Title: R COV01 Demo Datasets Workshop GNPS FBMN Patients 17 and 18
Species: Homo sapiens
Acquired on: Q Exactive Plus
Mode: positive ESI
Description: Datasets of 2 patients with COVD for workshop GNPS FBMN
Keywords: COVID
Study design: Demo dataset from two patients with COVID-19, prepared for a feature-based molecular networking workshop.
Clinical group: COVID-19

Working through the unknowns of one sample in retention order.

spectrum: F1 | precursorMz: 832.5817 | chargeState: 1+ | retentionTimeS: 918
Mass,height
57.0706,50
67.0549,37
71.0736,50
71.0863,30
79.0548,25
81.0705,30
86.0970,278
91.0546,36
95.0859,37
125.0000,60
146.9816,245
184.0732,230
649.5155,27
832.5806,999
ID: Tentative composition C46H84NNaO8P+. Likely class: Glycerophospholipids.
Peak formulas, by exact mass: m/z 57.0706 C4H9+; m/z 67.0549 C5H7+; m/z 71.0863 C5H11+; m/z 79.0548 C6H7+; m/z 81.0705 C6H9+; m/z 86.0970 C5H12N+; m/z 91.0546 C7H7+; m/z 95.0859 C7H11+; m/z 146.9816 C2H5NaO4P+; m/z 832.5806 C46H84NNaO8P+ precursor

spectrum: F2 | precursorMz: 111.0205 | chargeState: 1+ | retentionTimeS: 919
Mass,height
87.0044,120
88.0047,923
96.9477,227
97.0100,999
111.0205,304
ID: Tentative composition C2H8O3P+. Some main peaks are unassigned, so the spectrum may be mixed.

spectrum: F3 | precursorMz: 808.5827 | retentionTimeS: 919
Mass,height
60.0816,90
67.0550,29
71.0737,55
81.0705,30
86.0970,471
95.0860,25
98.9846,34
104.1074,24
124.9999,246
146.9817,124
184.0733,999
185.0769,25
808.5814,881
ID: Tentative composition C44H84NNaO8P+.
Peak formulas, by exact mass: m/z 60.0816 C3H10N+; m/z 86.0970 C5H12N+; m/z 146.9817 C2H5NaO4P+; m/z 808.5814 C44H84NNaO8P+ precursor

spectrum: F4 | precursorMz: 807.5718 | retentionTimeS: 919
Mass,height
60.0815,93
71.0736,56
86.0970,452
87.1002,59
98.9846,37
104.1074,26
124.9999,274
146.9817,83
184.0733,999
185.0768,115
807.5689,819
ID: Likely the lipid PC 38:6 (C46H80NO8P, [M+H]+). The selected precursor is its M+1 isotope peak.

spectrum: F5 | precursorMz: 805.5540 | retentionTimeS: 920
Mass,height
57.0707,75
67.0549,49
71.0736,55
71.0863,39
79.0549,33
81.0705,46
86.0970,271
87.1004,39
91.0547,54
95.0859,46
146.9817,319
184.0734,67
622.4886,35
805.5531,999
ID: Likely the lipid PC 36:4 (C44H80NO8P, [M+Na]+). The selected precursor is its M+1 isotope peak.

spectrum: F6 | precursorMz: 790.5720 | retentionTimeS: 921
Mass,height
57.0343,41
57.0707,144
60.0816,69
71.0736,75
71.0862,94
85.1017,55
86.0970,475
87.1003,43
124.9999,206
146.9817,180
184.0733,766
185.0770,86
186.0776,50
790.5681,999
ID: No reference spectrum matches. No confident formula. By mass alone: 86.0970 C5H12N+, 85.1017 C6H13+, 71.0862 C5H11+.

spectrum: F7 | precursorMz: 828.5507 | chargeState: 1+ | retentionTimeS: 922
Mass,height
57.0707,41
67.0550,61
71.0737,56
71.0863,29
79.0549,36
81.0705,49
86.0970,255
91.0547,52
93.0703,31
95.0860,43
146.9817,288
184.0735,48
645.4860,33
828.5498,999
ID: Likely the lipid PC 38:6 (C46H80NO8P, [M+Na]+).
Peak formulas, by exact mass: m/z 57.0707 C4H9+; m/z 67.0550 C5H7+; m/z 71.0863 C5H11+; m/z 79.0549 C6H7+; m/z 81.0705 C6H9+; m/z 86.0970 C5H12N+; m/z 91.0547 C7H7+; m/z 93.0703 C7H9+; m/z 95.0860 C7H11+; m/z 146.9817 C2H5NaO4P+; m/z 828.5498 C46H80NNaO8P+ precursor

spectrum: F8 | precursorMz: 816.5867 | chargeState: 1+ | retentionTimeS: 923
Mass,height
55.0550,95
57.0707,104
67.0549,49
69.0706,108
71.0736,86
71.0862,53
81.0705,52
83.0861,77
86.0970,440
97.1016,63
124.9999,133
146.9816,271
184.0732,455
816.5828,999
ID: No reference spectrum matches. No confident formula. By mass alone: 97.1016 C7H13+, 86.0970 C5H12N+, 83.0861 C6H11+, 81.0705 C6H9+, 71.0862 C5H11+, 69.0706 C5H9+, 67.0549 C5H7+.

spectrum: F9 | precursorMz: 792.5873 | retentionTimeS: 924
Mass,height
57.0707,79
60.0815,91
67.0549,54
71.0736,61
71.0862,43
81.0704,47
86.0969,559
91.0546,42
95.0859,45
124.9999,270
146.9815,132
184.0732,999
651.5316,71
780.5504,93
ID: Likely the lipid PC O-38:6 (C46H82NO7P, [M+H]+).
Peak formulas, by exact mass: m/z 57.0707 C4H9+; m/z 60.0815 C3H10N+; m/z 67.0549 C5H7+; m/z 71.0862 C5H11+; m/z 81.0704 C6H9+; m/z 86.0969 C5H12N+; m/z 91.0546 C7H7+; m/z 95.0859 C7H11+; m/z 124.9999 C2H6O4P+; m/z 184.0732 C5H15NO4P+

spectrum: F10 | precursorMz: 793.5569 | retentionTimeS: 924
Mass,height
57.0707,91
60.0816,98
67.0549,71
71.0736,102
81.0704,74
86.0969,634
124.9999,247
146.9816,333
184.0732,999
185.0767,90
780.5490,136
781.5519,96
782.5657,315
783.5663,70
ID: Tentative composition C45H79NO8P+. The selected precursor is its M+1 isotope peak.

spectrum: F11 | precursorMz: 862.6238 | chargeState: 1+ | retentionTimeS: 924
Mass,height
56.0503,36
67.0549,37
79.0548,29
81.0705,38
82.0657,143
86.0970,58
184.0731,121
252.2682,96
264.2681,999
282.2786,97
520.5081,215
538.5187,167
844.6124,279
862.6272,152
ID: A weak lead: Hex2Cer 34:1;O2, C46H87NO13, [M+H]+.

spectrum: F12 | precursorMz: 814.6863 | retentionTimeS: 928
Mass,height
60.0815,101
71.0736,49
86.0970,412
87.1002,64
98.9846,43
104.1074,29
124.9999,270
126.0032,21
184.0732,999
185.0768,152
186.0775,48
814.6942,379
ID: [M+H]+ of SM 42:2;O2, C47H93N2O6P. The selected precursor is its M+1 isotope peak.

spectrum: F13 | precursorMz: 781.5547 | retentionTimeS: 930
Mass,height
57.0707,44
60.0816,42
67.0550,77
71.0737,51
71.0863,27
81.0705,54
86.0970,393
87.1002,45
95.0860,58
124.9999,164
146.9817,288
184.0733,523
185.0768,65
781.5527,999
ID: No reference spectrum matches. No confident formula. By mass alone: 95.0860 C7H11+, 86.0970 C5H12N+, 81.0705 C6H9+.

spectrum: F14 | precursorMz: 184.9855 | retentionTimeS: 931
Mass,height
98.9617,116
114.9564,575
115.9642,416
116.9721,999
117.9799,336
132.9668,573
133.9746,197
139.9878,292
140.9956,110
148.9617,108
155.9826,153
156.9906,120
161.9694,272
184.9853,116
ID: Reads as inorganic or metal-containing ion.

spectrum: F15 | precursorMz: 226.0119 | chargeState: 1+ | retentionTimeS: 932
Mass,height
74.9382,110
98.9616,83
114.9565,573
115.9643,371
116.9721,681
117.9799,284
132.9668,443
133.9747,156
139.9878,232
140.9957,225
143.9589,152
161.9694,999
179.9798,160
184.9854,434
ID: Reads as inorganic or metal-containing ion.

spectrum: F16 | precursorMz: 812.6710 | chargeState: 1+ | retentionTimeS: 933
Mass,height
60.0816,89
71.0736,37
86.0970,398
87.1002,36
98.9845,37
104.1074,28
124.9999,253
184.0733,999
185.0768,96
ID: Likely the lipid SM 42:3;O2 (C47H91N2O6P, [M+H]+). The selected precursor is its M+1 isotope peak.

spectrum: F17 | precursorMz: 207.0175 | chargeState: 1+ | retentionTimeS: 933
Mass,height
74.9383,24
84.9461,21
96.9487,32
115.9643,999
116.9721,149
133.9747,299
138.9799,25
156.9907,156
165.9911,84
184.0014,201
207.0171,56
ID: Reads as inorganic or metal-containing ion.

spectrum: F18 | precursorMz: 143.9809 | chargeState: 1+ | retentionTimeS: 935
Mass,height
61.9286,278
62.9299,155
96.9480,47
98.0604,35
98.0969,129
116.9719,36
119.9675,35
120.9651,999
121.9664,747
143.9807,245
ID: Reads as inorganic or metal-containing ion.

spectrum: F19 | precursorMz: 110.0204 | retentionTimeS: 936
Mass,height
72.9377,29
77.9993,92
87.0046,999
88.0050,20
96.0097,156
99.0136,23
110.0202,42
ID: Probably not a sample metabolite as such: magnesium adduct ion, MgC2H4N3O+.

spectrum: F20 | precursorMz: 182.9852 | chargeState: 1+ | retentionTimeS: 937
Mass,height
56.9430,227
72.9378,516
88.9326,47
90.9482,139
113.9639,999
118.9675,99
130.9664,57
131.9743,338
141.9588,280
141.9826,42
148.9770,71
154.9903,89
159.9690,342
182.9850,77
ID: Reads as inorganic or metal-containing ion.

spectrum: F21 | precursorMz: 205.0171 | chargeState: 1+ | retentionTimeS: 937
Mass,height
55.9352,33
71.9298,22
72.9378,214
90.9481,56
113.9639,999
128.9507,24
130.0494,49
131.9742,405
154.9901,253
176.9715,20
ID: Reads as inorganic or metal-containing ion.

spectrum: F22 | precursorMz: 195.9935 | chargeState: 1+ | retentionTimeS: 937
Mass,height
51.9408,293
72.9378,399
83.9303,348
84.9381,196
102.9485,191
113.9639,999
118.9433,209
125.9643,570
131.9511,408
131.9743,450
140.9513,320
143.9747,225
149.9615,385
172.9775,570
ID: Reads as inorganic or metal-containing ion.

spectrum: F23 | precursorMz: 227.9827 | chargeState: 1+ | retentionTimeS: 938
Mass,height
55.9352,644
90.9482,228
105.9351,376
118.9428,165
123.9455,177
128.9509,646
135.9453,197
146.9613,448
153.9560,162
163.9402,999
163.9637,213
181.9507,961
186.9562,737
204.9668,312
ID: Reads as inorganic or metal-containing ion.

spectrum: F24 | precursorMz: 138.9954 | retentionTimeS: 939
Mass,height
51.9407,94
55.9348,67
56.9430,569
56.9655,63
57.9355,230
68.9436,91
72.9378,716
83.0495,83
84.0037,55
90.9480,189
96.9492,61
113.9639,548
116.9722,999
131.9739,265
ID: Reads as inorganic or metal-containing ion.

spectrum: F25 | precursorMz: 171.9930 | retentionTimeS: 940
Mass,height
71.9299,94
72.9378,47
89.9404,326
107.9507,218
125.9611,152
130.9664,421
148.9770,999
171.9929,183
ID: Reads as inorganic or metal-containing ion.

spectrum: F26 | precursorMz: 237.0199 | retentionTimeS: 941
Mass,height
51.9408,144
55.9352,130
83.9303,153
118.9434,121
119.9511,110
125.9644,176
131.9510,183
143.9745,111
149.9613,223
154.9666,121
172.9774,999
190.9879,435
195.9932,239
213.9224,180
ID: Reads as inorganic or metal-containing ion.

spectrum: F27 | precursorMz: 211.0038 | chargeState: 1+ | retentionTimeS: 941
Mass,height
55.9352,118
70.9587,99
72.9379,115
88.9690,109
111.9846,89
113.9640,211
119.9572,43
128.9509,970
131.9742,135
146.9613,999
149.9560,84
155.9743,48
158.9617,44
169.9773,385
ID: Reads as inorganic or metal-containing ion.

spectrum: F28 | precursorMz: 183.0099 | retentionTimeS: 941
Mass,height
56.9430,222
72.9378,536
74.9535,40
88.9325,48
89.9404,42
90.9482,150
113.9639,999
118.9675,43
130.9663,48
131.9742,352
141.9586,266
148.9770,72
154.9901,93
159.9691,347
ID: Reads as inorganic or metal-containing ion.

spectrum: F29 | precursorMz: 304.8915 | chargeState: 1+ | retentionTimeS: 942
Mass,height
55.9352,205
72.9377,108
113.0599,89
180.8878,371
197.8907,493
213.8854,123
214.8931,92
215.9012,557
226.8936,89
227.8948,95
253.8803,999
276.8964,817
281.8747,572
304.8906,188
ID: Reads as inorganic or metal-containing ion.
